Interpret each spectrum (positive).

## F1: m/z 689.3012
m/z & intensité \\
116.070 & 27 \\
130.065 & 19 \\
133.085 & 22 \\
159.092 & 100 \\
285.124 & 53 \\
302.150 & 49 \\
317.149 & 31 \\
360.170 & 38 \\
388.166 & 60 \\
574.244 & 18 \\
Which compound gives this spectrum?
Tentatively xeneprotide A, CC1OC(=O)C2CCCN2C(=O)C(Cc2c[nH]c3ccccc23)NC(=O)C(Cc2c[nH]c3ccccc23)NC(=O)C1NC(=O)Cc1ccccc1 or a related isomer (C39H40N6O6, [M+H]+). Class: Peptidomimetics. Eluted at 522 s.
Ranked candidates for C39H40N6O6 [M+H]+: xeneprotide A, CC1OC(=O)C2CCCN2C(=O)C(Cc2c[nH]c3ccccc23)NC(=O)C(Cc2c[nH]c3ccccc23)NC(=O)C1NC(=O)Cc1ccccc1, p=56%; something else, p=44%
Annotated peaks: 116.070 = C5H10NO2+; 130.065 = C9H8N+; 159.092 = C10H11N2+; 574.244 = C34H32N5O4+

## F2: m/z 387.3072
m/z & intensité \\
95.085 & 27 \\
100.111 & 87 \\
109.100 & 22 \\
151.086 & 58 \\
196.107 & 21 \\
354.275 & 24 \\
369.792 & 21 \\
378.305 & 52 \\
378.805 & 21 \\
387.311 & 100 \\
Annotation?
Low-mass fragments fit 100.111 C6H14N+. Formula: undetermined. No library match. Eluted at 524 s.

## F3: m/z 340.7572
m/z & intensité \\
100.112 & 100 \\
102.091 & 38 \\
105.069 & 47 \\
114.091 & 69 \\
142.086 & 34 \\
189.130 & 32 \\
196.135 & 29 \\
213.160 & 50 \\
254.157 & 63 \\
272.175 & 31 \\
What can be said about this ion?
Low-mass fragments fit 100.112 C6H14N+. Formula: undetermined. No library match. Eluted at 525 s.

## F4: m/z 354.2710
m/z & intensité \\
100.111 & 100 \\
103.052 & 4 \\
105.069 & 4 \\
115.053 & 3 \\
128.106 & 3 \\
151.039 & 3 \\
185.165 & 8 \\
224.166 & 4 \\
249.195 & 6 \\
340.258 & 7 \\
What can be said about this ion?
Low-mass fragments fit 100.111 C6H14N+. Ranked ion formulas (unconfirmed): C19H36N3O3+ (88% of fragment height). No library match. Eluted at 526 s.

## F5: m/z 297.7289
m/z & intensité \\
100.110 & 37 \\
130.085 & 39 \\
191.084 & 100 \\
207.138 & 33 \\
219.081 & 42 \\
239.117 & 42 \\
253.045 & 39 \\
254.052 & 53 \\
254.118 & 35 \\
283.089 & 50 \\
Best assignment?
Formula: undetermined. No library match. Eluted at 526 s.

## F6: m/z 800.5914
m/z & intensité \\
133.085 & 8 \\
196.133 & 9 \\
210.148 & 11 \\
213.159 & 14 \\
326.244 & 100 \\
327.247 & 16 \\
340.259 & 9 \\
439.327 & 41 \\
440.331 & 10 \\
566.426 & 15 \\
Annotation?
Likely formula C44H77N7O6 ([M+H]+, ion C44H78N7O6+). Class: Carboxylic acids and derivatives. Eluted at 528 s.
Ranked candidates for C44H77N7O6 [M+H]+: CNC(C(=O)NC(C(=O)N(C)C(C(=O)N(C)C(C(=O)N(C)C(C(=O)N(C)C(CC(C)C)C(=O)NCCc1ccccc1)C(C)C)C(C)C)C(C)C)C(C)C)C(C)C (in silico), p=12%; Rhabdopeptide 5, CNC(CC(C)C)C(=O)N(C)C(C(=O)NC(C(=O)N(C)C(C(=O)N(C)C(C(=O)N(C)C(C(=O)NCCc1ccccc1)C(C)C)C(C)C)C(C)C)C(C)C)C(C)C, p=6%; something else, p=82%
Annotated peaks: 196.133 = C11H18NO2+; 210.148 = C12H20NO2+; 213.159 = C11H21N2O2+

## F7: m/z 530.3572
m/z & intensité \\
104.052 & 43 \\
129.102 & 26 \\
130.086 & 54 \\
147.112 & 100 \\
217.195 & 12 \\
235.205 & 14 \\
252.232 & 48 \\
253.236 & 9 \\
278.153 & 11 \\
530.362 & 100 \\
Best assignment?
Tentative composition C27H52N3O5S+. Eluted at 533 s.
Ranked candidates for C27H51N3O5S [M+H]+: CCCCCCC=CCCCCCC(O)CC(=O)NC(CCSC)C(=O)NC(CCCCN)C(=O)O (in silico), p=19%; something else, p=81%
Annotated peaks: 104.052 = C4H10NS+; 129.102 = C6H13N2O+; 130.086 = C6H12NO2+; 147.112 = C6H15N2O2+; 235.205 = C16H27O+; 252.232 = C16H30NO+; 530.362 = C27H52N3O5S+ (precursor)

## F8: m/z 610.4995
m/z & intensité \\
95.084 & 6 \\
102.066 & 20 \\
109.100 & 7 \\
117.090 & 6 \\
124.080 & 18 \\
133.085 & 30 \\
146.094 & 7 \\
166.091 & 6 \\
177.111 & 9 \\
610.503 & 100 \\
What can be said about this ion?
Likely formula C36H64O6 ([M+NH4]+, ion C36H68NO6+). Eluted at 535 s.
Annotated peaks: 95.084 = C7H11+; 109.100 = C8H13+; 117.090 = C6H13O2+; 610.503 = C36H68NO6+ (precursor)

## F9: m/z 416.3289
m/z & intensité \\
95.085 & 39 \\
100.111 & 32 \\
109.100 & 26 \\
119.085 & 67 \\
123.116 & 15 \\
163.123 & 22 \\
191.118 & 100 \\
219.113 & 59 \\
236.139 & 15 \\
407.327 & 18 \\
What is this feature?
Low-mass fragments fit 100.111 C6H14N+. Formula: undetermined. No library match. Eluted at 536 s.

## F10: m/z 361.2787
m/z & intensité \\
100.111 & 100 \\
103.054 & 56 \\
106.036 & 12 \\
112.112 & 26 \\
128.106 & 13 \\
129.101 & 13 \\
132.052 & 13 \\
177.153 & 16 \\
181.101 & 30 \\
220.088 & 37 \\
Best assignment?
Low-mass fragments fit 112.112 C7H14N+, 100.111 C6H14N+. Formula: undetermined. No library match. Eluted at 536 s.

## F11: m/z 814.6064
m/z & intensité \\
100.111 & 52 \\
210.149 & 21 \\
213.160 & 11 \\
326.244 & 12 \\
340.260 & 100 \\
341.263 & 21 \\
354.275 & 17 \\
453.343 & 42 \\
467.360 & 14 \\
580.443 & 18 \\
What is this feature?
Tentative composition C45H80N7O6+. Eluted at 539 s.
Annotated peaks: 100.111 = C6H14N+; 210.149 = C12H20NO2+

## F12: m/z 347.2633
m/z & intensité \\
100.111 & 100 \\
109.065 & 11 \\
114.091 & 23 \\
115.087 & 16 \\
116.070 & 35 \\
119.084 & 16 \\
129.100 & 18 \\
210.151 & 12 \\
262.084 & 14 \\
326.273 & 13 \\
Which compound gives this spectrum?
Low-mass fragments fit 116.070 C5H10NO2+, 115.087 C5H11N2O+, 100.111 C6H14N+. Formula: undetermined. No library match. Eluted at 541 s.

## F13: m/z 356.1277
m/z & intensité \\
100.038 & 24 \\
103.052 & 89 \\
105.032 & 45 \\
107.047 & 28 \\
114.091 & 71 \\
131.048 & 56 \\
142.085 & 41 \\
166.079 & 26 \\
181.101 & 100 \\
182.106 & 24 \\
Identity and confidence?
Ranked ion formulas (unconfirmed): C20H19FNO4+ (85% of fragment height); C20H22NO3S+ (85% of fragment height). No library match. Eluted at 547 s.

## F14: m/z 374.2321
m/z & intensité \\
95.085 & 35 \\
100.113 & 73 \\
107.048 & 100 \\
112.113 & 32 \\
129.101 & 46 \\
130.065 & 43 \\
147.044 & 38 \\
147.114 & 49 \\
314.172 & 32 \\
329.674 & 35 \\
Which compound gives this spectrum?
Tentative composition C19H36NO4S+. This ion alone may not settle the call. Eluted at 548 s.
Annotated peaks: 95.085 = C7H11+; 100.113 = C6H14N+; 107.048 = C7H7O+; 112.113 = C7H14N+; 130.065 = C9H8N+; 147.044 = C9H7O2+

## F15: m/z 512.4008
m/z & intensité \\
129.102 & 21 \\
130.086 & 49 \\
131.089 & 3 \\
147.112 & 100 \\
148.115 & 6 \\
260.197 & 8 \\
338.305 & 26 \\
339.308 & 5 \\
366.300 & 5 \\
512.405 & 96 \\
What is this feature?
Likely formula C28H53N3O5 ([M+H]+, ion C28H54N3O5+). Eluted at 549 s.
Annotated peaks: 129.102 = C6H13N2O+; 130.086 = C6H12NO2+; 147.112 = C6H15N2O2+; 338.305 = C21H40NO2+; 366.300 = C22H40NO3+; 512.405 = C28H54N3O5+ (precursor)

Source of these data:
Organism: Photorhabdus or Xenorhabdus
MS platform: impact
Preparation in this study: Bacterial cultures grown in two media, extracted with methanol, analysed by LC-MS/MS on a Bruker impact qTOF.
Run details: extract: methanol; material: bacterial culture extract; method: Bruker impact qTOF LC-MS/MS
Title: PhotoXeno Thai screen
